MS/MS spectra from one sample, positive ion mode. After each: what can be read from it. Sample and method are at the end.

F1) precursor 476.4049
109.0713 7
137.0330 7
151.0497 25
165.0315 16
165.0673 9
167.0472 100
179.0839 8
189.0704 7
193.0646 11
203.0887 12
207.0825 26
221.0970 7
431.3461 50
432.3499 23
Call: Precursor loses C2H7N to 431.3461. Small ions: 151.0497 C7H7N2O2+. Retention 9.9 min.

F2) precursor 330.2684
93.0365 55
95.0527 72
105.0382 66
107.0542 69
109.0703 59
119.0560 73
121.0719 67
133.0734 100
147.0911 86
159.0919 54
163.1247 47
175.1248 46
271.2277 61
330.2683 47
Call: No annotation. Retention 7.6 min.

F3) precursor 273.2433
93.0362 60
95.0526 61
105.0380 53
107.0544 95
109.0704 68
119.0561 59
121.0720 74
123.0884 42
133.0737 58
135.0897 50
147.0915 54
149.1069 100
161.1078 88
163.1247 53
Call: No confident match or formula. Retention 7.4 min.

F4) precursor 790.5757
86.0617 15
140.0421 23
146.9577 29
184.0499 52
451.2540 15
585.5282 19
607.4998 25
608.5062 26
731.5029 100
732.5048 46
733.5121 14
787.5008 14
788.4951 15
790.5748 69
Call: Best ion formula, uncertain: C46H81NO7P+. The call may need more than this one scan. Retention 7.7 min.
Annotated peaks: 585.5282: C42H67N+•; 731.5029: C43H72O7P+; 790.5748: C46H81NO7P+ (precursor)

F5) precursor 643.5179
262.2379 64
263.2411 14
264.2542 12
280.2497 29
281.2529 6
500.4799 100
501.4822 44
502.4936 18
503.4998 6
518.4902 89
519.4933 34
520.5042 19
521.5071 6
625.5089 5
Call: Best ion formula, uncertain: C36H72N2O5P+. Another ion of the same compound would help confirm this. Retention 9.5 min.

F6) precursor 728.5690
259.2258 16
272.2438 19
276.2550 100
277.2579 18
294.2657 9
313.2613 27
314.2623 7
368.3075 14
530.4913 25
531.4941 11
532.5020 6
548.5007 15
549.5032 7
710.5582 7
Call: Best ion formula, uncertain: C41H78NO9+. A better scan would help confirm this. Retention 9.2 min.

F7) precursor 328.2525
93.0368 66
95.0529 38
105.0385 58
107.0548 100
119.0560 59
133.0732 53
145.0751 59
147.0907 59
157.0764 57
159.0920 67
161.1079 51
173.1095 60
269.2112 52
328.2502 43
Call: Unassigned. Retention 7.3 min.

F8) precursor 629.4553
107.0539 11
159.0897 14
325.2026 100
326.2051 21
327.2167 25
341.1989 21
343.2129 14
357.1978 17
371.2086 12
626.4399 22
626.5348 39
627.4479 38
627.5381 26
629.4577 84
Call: No annotation. Retention 9.6 min.

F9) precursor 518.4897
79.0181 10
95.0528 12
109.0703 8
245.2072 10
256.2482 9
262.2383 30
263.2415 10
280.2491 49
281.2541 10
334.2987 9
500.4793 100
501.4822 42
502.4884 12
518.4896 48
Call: Precursor loses H2O to 500.4793. Small ions: 79.0181 C5H3O+. Retention 9.0 min.

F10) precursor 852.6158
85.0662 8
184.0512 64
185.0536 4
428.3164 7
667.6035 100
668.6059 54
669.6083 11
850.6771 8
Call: Best ion formula, uncertain: C48H87NO9P+. Retention 8.8 min.
Annotated peaks: 428.3164: C27H42NO3+; 667.6035: C45H79O3+

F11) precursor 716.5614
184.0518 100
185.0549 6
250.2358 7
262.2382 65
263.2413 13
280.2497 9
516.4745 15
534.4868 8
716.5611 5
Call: Best ion formula, uncertain: C40H76NO9+. The selected precursor is its M+2 isotope peak. Retention 9.0 min.

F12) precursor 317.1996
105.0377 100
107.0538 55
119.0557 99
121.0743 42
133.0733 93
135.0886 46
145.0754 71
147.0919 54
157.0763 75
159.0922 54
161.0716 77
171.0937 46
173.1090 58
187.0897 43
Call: Small ions: 157.0763 C10H9N2+, 147.0919 C9H11N2+. Retention 7.8 min.

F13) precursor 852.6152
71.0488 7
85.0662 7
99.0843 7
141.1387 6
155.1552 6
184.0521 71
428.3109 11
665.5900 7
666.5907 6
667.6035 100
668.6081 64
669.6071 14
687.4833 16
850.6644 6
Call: Best ion formula, uncertain: C48H87NO9P+. Retention 9.3 min.
Annotated peaks: 71.0488: C4H7O+; 667.6035: C45H79O3+; 668.6081: C45H80O3+•

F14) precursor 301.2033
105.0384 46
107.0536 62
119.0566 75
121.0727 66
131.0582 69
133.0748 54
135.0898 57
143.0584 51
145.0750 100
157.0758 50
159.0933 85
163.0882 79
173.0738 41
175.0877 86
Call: Small ions: 157.0758 C10H9N2+. Retention 7.9 min.

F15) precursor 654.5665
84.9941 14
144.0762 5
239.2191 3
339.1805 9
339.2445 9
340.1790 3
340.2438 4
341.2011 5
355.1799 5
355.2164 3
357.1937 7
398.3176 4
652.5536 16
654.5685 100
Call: Small ions: 144.0762 C5H10N3O2+. Retention 7.9 min.

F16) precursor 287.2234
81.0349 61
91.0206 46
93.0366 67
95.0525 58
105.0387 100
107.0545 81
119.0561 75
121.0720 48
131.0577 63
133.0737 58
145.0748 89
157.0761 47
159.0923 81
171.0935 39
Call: Small ions: 157.0761 C10H9N2+. Retention 7.5 min.

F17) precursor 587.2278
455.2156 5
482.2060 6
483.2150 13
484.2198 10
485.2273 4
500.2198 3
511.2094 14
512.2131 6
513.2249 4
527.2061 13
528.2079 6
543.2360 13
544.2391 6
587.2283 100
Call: Precursor loses CO2 to 543.2360, C2H4O2 to 527.2061. Ranked ion formulas (unconfirmed): C26H39N2O11S+ (86% of fragment height). Retention 7.6 min.

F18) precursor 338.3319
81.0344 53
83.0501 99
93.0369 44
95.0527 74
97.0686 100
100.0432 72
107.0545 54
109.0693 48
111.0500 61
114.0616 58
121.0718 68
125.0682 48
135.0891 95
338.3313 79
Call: No annotation. Retention 8.8 min.

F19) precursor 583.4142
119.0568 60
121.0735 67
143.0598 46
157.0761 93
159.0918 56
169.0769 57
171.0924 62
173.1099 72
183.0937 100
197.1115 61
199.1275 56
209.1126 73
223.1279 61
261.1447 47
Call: Small ions: 159.0918 C10H11N2+, 157.0761 C10H9N2+. Possible markers: 159.0918 (tryptophan immonium). Retention 8.2 min.

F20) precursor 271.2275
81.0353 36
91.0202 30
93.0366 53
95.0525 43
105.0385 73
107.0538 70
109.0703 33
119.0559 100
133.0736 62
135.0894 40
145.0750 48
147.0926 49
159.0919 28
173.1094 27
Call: No confident match or formula. Retention 8.3 min.

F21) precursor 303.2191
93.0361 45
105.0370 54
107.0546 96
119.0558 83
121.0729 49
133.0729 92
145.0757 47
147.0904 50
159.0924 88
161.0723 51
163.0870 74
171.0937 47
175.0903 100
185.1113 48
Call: Small ions: 145.0757 C9H9N2+. Retention 8.1 min.

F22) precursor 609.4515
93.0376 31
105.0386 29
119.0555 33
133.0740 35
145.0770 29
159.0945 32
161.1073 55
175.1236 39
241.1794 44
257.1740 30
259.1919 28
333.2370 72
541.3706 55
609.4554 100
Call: Small ions: 161.1073 C10H13N2+. Retention 8.0 min.

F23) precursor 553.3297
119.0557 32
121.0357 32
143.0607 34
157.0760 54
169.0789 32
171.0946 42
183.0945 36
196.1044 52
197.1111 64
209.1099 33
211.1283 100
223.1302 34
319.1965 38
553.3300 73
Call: Small ions: 157.0760 C10H9N2+, 143.0607 C9H7N2+. Retention 7.3 min.

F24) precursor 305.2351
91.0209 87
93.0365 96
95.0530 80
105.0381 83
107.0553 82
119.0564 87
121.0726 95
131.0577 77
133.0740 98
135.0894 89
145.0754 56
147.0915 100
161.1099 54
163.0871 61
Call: Small ions: 147.0915 C9H11N2+. Retention 7.2 min.

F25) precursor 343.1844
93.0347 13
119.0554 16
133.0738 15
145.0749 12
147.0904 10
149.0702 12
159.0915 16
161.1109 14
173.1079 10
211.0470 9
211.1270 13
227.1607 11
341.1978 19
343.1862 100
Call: Small ions: 173.1079 C11H13N2+, 159.0915 C10H11N2+. Possible markers: 159.0915 (tryptophan immonium). Retention 7.2 min.

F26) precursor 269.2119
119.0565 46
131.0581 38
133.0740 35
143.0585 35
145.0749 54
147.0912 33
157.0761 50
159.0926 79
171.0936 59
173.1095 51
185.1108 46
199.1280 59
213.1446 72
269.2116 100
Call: Unassigned. Retention 7.6 min.

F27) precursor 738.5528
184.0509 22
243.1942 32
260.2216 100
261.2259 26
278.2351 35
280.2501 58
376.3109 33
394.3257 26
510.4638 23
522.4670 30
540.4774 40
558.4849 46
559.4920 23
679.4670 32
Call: No annotation. Retention 9.1 min.

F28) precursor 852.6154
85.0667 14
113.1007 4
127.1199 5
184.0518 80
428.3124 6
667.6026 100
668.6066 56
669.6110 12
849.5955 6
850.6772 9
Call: Best ion formula, uncertain: C48H87NO9P+. Retention 8.1 min.
Annotated peaks: 428.3124: C20H47NO6P+; 667.6026: C45H79O3+

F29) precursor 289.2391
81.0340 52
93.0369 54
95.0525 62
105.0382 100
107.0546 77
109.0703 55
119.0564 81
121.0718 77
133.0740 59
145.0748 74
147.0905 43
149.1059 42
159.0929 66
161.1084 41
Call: Small ions: 81.0340 C5H5O+. Retention 7.6 min.

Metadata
Species: Lobophytum sp.
Instrument: maXis
Material: soft coral extract
Data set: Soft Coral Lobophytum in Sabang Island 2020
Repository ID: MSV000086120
